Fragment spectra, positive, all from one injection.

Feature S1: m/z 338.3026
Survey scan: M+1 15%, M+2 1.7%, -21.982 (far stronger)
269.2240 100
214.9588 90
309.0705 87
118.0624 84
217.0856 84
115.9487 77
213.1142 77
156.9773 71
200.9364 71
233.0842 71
Tentative composition C19H41NNaO2+. Another ion of the same compound would help confirm this. Much of the strong signal is not assigned to this ion. Observed at 466 s. Energy setting: 15.

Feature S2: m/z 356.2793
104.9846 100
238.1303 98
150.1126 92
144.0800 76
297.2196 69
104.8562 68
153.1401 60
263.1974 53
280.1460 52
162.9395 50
Tentative composition C20H38NO4+. This scan alone may not settle the call. Much of the strong signal is not assigned to this ion. Observed at 445 s. Energy setting: 15.

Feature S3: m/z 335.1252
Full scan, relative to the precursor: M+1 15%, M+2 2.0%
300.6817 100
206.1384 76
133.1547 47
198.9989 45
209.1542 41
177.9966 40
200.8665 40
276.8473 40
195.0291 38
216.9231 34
Formula: undetermined. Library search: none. Observed at 590 s. Energy setting: 15.

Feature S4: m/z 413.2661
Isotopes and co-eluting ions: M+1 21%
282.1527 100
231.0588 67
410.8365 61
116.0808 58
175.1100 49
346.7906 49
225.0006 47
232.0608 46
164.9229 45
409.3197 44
Fragments with one fitting formula: 116.0808 C4H10N3O+. Formula: undetermined. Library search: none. Observed at 590 s. Energy setting: 15.

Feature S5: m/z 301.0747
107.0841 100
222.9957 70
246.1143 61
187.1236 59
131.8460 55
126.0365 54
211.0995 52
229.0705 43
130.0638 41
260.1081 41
Tentative composition C18H15NaOP+. Another ion of the same compound would help confirm this. Much of the strong signal is not assigned to this ion. The spectrum may be mixed. Observed at 566 s. Energy setting: 15.

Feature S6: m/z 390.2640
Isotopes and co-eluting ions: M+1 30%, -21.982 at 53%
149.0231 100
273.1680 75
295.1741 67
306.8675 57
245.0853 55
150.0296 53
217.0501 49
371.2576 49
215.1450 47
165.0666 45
Tentative composition C23H36NO4+. Much of the strong signal is not assigned to this ion. Observed at 448 s. Energy setting: 15.

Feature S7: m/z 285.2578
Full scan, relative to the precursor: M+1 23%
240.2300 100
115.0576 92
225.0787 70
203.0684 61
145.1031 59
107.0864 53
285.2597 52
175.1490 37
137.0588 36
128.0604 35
Tentative composition C21H33+. This scan alone may not settle the call. Much of the strong signal is not assigned to this ion. Observed at 430 s. Energy setting: 15.

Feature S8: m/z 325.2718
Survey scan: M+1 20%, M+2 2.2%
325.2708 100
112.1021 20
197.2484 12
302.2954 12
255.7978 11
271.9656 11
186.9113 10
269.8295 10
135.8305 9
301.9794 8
Formula: undetermined. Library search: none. Observed at 585 s. Energy setting: 15.

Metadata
Mass spectrometer: Waters SYNAPT G2-S
